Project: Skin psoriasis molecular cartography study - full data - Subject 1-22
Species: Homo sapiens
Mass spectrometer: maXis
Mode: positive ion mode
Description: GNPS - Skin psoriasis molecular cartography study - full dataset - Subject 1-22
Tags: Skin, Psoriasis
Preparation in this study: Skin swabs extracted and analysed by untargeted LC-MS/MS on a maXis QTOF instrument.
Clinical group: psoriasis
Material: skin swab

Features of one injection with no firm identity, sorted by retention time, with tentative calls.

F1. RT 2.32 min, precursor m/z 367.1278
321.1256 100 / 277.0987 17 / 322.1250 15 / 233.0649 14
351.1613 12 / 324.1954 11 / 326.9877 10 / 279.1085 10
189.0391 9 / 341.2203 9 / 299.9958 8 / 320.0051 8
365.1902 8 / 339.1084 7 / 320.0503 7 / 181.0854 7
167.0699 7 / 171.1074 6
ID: Candidate ion formulas, none certain: C20H19N2O5+ (score 0.55, explains 45%). If right, neutral C20H18N2O5, [M+H]+. Under C20H19N2O5+: peaks explained: 321.1256 C19H17N2O3+, 277.0987 C17H13N2O2+, 181.0854 C10H13O3+, 167.0699 C9H11O3+.

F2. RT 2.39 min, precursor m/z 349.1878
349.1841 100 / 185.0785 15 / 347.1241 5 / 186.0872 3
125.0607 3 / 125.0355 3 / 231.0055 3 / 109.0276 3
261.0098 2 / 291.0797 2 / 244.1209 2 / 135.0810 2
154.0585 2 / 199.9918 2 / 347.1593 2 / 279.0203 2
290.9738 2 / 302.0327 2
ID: By mass alone: 135.0810 C9H11O+, 125.0607 C7H9O2+.

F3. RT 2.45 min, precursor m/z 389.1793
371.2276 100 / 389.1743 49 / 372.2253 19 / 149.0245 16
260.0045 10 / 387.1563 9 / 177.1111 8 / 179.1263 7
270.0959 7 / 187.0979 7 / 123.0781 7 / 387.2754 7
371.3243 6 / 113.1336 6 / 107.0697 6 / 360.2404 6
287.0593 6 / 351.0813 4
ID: By mass alone: 113.1336 C8H17+, 107.0697 C4H11O3+.

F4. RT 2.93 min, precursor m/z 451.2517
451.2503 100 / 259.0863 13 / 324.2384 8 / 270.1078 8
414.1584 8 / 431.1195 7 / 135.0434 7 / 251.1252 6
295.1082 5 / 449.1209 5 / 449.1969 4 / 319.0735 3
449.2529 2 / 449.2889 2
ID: Tentative composition C19H40NaO10+. This ion alone may not settle the call.

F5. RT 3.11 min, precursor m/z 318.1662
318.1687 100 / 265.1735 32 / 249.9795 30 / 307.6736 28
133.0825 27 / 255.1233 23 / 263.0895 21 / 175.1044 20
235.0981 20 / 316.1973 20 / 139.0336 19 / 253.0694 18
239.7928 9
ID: Tentative composition C16H25NNaO4+. This ion alone may not settle the call.

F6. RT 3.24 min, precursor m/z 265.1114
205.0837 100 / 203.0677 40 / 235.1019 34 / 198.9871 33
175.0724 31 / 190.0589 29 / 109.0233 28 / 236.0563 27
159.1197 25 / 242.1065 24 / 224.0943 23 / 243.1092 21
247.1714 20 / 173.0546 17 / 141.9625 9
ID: Mass differences fit CH2O to 235.1019. By mass alone: 173.0546 C6H9N2O4+.

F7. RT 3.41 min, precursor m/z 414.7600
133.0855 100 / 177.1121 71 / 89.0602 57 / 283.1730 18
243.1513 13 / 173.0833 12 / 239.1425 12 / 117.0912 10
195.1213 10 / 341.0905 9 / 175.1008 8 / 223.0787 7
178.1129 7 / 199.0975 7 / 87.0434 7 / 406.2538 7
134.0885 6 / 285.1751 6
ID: By mass alone: 89.0602 C4H9O2+, 87.0434 C4H7O2+.

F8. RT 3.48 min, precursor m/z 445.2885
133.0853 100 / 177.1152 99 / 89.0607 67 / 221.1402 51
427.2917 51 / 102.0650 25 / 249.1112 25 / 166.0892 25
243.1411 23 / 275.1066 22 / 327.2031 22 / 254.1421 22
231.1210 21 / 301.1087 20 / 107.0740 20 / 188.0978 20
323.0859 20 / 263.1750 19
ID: By mass alone: 102.0650 C3H8N3O+, 89.0607 C4H9O2+.

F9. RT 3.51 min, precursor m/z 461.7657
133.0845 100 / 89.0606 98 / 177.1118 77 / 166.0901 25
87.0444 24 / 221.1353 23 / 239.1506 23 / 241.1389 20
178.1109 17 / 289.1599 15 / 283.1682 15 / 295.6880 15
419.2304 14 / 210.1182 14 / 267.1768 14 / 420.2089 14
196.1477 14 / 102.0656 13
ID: By mass alone: 89.0606 C4H9O2+, 87.0444 C4H7O2+.

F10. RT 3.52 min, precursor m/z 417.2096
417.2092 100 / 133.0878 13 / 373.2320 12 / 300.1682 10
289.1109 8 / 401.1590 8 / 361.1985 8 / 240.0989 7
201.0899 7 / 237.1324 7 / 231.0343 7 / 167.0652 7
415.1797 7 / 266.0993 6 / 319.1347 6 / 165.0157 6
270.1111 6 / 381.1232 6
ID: Tentative composition C18H34NaO9+. This ion alone may not settle the call.

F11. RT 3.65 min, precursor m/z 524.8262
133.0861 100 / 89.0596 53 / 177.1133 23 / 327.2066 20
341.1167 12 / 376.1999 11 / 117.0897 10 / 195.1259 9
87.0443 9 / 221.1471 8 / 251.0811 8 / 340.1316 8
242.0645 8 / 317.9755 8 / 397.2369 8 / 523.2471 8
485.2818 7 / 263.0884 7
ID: By mass alone: 89.0596 C4H9O2+, 87.0443 C4H7O2+.

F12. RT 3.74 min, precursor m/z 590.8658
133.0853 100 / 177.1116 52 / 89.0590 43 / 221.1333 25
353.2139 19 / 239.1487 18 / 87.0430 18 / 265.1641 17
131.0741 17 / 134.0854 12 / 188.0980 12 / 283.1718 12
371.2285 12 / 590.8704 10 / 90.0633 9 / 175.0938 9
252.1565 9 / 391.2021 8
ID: By mass alone: 89.0590 C4H9O2+, 87.0430 C4H7O2+.

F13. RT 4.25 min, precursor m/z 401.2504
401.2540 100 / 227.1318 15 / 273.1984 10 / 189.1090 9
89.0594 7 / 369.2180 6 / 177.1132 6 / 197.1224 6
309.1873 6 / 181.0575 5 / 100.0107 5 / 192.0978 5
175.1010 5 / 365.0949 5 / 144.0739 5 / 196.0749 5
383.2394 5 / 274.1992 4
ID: Mass differences fit H2O to 383.2394. By mass alone: 89.0594 C4H9O2+.

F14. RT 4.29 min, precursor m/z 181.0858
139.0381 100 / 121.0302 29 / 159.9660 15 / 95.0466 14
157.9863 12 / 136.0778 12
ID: [M+H]+ of C10H12O3; best candidate, uncertain: Propylparaben, CCCOC(=O)c1ccc(O)cc1. This scan alone may not settle the call. Estimated probability 0.69.
Structure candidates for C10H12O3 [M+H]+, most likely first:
- Propylparaben, CCCOC(=O)c1ccc(O)cc1 69%
- Isopropylparaben, CC(C)OC(=O)c1ccc(O)cc1 4%
- something else 27%
Annotated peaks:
- 139.0381 = C7H7O3+ (loss of C3H6)

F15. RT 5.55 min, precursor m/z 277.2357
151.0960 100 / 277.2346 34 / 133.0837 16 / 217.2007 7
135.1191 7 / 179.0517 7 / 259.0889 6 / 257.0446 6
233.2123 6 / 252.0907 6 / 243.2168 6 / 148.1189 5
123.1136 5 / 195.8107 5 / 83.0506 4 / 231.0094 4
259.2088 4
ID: [M+H]+ of C15H32O4; best candidate, uncertain: 2-[2-(2-nonoxyethoxy)ethoxy]ethanol, CCCCCCCCCOCCOCCOCCO. This scan alone may not settle the call. Estimated probability 0.57.
Structure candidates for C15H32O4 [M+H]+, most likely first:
- 2-[2-(2-nonoxyethoxy)ethoxy]ethanol, CCCCCCCCCOCCOCCOCCO 57%
- something else 43%
Annotated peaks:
- 151.0960 = C6H15O4+ (loss of C9H18)
- 233.2123 = C13H29O3+ (loss of C2H4O)
- 277.2346 = C15H33O4+ precursor

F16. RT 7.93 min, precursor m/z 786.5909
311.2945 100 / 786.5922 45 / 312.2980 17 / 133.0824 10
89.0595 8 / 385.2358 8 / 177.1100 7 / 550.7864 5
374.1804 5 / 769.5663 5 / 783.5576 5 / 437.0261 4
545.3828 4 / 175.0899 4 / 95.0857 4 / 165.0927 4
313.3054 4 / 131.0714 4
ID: Tentative composition C40H84NO13+. Estimated probability 0.59.
Annotated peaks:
- 89.0595 = C4H9O2+
- 95.0857 = C7H11+
- 311.2945 = C20H39O2+
- 374.1804 = C17H28NO8+
- 385.2358 = C24H33O4+
- 769.5663 = C40H81O13+ (loss of NH3)
- 786.5922 = C40H84NO13+ precursor

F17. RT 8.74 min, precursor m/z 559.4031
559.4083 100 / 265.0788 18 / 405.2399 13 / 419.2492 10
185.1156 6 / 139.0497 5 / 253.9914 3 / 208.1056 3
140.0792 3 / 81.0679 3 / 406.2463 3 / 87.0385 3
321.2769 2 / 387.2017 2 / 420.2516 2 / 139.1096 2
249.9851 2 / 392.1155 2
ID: By mass alone: 139.0497 C6H7N2O2+.
